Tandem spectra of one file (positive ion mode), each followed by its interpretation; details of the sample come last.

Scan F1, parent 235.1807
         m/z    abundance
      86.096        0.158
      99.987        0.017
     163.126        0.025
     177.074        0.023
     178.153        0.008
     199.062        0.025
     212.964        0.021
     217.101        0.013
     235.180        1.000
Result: Likely formula C14H22N2O ([M+H]+, ion C14H23N2O+). RT 2.2 min.
Peak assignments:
- 235.180 C14H23N2O+ (precursor)
- 86.096 C5H12N+

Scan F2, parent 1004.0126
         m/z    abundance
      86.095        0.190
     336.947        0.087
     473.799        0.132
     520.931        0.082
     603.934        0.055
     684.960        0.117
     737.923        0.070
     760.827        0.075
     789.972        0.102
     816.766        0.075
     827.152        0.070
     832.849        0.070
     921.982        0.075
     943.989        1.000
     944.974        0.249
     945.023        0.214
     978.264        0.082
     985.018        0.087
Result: Precursor loses C2H4O2 to 943.989. Low-mass fragments fit 86.095 C5H12N+. RT 1.4 min.

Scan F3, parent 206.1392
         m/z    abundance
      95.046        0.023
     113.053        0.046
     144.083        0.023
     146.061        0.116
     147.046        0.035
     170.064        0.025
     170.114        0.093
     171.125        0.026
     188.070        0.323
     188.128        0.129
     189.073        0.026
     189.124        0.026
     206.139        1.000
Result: The ion is C9H20NO4+. RT 1.3 min.

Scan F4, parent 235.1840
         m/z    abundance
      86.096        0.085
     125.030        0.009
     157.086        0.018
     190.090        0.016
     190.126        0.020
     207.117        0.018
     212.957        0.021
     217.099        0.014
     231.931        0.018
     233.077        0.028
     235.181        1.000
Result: Precursor loses C2H7N to 190.126. Low-mass fragments fit 86.096 C5H12N+. RT 1.8 min.

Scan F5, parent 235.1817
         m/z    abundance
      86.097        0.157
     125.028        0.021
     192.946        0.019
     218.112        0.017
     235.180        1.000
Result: Ion formula probably C14H23N2O+. RT 1.6 min.
Peak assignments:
- 235.180 C14H23N2O+ (precursor)
- 86.097 C5H12N+

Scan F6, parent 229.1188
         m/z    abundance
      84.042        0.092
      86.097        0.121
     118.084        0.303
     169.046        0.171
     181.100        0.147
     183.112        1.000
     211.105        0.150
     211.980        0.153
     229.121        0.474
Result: Likely formula C10H16N2O4 ([M+H]+, ion C10H17N2O4+). Class: Carboxylic acids and derivatives. This scan alone may not settle the call. RT 1.9 min.
Peak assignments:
- 229.121 C10H17N2O4+ (precursor)
- 183.112 C9H15N2O2+ (CH2O2 lost)
- 86.097 C5H12N+
Candidates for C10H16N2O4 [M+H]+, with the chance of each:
- Pyroglutamylvaline, CC(C)C(NC(=O)C1CCC(=O)N1)C(=O)O: 24%
- other: 76%

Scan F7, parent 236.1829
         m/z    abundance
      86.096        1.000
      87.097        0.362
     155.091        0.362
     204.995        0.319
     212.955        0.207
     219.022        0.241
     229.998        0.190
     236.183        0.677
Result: Ion formula probably C14H23N2O+. What was isolated is the M+1 isotope of that ion. RT 1.6 min.

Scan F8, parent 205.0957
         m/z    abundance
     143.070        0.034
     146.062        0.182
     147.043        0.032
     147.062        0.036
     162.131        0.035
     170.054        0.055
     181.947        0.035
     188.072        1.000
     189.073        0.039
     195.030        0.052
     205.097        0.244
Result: Likely Tryptophan, NC(Cc1c[nH]c2ccccc12)C(=O)O (C11H12N2O2, [M+H]+). This scan alone may not settle the call. RT 1.6 min.
Peak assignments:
- 205.097 C11H13N2O2+ (precursor)
- 188.072 C11H10NO2+ (NH3 lost)
Candidates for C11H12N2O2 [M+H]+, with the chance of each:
- Tryptophan, NC(Cc1c[nH]c2ccccc12)C(=O)O: 81%
- other: 19%

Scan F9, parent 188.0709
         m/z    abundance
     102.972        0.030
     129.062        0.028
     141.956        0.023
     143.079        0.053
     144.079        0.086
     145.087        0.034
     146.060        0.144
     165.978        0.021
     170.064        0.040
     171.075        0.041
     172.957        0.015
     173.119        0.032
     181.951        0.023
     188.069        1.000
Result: The ion is C11H10NO2+. RT 1.8 min.

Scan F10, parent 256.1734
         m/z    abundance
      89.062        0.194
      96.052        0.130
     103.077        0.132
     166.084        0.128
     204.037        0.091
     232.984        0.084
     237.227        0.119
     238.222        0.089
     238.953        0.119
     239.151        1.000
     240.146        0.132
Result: The ion is C10H26NO6+. This scan alone may not settle the call. RT 2.1 min.

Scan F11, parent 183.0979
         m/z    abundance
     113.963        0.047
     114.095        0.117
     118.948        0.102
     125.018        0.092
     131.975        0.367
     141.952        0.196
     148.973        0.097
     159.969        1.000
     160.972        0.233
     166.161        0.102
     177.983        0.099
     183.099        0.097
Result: Likely inorganic or metal-containing ion. RT 1.8 min.

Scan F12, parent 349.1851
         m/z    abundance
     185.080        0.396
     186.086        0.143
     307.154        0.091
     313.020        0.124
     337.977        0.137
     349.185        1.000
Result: Tentatively heptaethylene glycol, OCCOCCOCCOCCOCCOCCOCCO or a related isomer (C14H30O8, [M+Na]+). This ion alone may not settle the call. RT 2.1 min.
Peak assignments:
- 349.185 C14H30NaO8+ (precursor)
- 185.080 C9H13O4+

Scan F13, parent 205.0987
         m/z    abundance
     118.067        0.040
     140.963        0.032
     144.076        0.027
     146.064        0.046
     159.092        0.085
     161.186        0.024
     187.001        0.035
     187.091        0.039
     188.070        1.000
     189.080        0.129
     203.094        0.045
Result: Tentatively Tryptophan, NC(Cc1c[nH]c2ccccc12)C(=O)O (C11H12N2O2, [M+H]+). This scan alone may not settle the call. RT 1.5 min.
Peak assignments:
- 188.070 C11H10NO2+ (NH3 lost)
- 159.092 C10H11N2+ (CH2O2 lost)
Candidates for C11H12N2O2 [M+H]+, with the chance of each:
- Tryptophan, NC(Cc1c[nH]c2ccccc12)C(=O)O: 54%
- 2-(1H-indol-3-ylmethylamino)acetic acid, O=C(O)CNCc1c[nH]c2ccccc12: 3%
- other: 43%

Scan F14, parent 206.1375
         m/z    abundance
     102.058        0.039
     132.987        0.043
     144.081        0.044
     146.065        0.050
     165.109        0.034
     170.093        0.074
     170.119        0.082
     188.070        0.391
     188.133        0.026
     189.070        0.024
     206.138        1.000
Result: The ion is C9H20NO4+. This scan alone may not settle the call. RT 1.4 min.

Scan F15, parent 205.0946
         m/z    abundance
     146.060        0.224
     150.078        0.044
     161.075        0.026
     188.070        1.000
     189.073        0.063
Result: Ion formula probably C9H14N2NaO2+. This ion alone may not settle the call. RT 1.7 min.

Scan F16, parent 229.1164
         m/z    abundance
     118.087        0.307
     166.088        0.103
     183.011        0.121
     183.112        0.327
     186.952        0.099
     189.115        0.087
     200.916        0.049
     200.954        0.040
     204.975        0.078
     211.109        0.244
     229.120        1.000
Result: Tentatively Pyroglutamylvaline, CC(C)C(NC(=O)C1CCC(=O)N1)C(=O)O or a related isomer (C10H16N2O4, [M+H]+). This scan alone may not settle the call. RT 1.9 min.
Peak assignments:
- 229.120 C10H17N2O4+ (precursor)
- 211.109 C10H15N2O3+ (H2O lost)
- 183.112 C9H15N2O2+ (CH2O2 lost)
- 118.087 C5H12NO2+
Candidates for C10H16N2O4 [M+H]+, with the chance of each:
- Pyroglutamylvaline, CC(C)C(NC(=O)C1CCC(=O)N1)C(=O)O: 52%
- other: 48%

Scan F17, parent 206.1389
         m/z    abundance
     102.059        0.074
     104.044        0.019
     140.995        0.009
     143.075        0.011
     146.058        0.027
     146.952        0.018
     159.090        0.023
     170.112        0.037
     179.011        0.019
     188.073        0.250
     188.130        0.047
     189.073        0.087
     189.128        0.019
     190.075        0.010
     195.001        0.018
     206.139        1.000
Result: The ion is C9H20NO4+. RT 1.4 min.

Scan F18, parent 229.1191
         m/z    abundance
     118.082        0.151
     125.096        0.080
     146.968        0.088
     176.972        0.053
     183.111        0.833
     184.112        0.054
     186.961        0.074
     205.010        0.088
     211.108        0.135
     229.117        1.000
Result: The ion is C10H17N2O4+. This scan alone may not settle the call. RT 1.9 min.

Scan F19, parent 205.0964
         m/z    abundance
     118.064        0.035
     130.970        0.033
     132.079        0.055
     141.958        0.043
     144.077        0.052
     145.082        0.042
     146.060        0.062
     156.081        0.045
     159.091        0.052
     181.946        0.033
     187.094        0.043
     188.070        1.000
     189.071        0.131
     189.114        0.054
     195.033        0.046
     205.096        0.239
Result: Likely Tryptophan, NC(Cc1c[nH]c2ccccc12)C(=O)O (C11H12N2O2, [M+H]+). RT 1.6 min.
Peak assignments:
- 205.096 C11H13N2O2+ (precursor)
- 188.070 C11H10NO2+ (NH3 lost)
- 159.091 C10H11N2+ tryptophan immonium
- 146.060 C9H8NO+ (C2H5NO lost)
- 132.079 C9H10N+ (*Cc1c[nH]c2ccccc12)
Candidates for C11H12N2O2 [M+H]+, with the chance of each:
- Tryptophan, NC(Cc1c[nH]c2ccccc12)C(=O)O: 81%
- other: 19%

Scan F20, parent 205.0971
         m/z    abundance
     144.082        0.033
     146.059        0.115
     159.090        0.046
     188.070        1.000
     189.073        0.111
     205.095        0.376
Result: Likely Tryptophan, NC(Cc1c[nH]c2ccccc12)C(=O)O (C11H12N2O2, [M+H]+). Class: Indoles and derivatives. RT 1.8 min.
Peak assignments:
- 205.095 C11H13N2O2+ (precursor)
- 188.070 C11H10NO2+ (NH3 lost)
- 159.090 C10H11N2+ tryptophan immonium
- 146.059 C9H8NO+ (C2H5NO lost)
Candidates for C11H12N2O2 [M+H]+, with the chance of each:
- Tryptophan, NC(Cc1c[nH]c2ccccc12)C(=O)O: 82%
- other: 18%

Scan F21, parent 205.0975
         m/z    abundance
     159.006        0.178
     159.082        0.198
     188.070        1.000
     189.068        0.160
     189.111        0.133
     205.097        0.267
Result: Likely formula C11H12N2O2 ([M+H]+, ion C11H13N2O2+). RT 1.5 min.
Peak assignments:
- 205.097 C11H13N2O2+ (precursor)
- 188.070 C11H10NO2+ (NH3 lost)

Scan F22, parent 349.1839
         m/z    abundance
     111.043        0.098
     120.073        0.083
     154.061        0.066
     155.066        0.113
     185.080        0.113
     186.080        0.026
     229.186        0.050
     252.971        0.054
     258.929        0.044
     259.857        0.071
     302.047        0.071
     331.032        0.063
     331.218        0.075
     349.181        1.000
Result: The ion is C14H30NaO8+. This ion alone may not settle the call. RT 2.2 min.

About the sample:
Species: Homo sapiens
Instrument: maXis
Study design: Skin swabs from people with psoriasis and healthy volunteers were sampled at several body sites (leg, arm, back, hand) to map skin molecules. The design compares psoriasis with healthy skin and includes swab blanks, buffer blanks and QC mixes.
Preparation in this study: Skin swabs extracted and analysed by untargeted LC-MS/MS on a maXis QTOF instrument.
Material: skin swab
Clinical group: healthy
Project: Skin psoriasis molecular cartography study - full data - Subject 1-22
